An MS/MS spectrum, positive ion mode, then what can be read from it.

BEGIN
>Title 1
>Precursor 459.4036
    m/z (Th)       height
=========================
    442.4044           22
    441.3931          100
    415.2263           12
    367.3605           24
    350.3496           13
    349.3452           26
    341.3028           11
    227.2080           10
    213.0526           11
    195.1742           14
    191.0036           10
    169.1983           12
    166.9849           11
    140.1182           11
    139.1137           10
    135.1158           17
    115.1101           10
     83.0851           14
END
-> Tentatively the lipid MG 24:0;O (C27H54O5, [M+H]+). Observed at 626 s.
Assigned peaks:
  83.0851 = C6H11+
  135.1158 = C10H15+
  195.1742 = C13H23O+
  341.3028 = C21H41O3+ (C6H14O2 lost)
  349.3452 = C24H45O+ (C3H10O4 lost)
  367.3605 = C24H47O2+ (C3H8O3 lost)
  441.3931 = C27H53O4+ (H2O lost)

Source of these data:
Species: Citrus sinensis
MS platform: maXis 4G
Preparation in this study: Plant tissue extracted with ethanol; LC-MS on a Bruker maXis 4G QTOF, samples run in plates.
Sample: genotype: rootstock: Swingle; hlb disease rating: 2; health: Unclassified; strain: Valencia; material: Roots
Project: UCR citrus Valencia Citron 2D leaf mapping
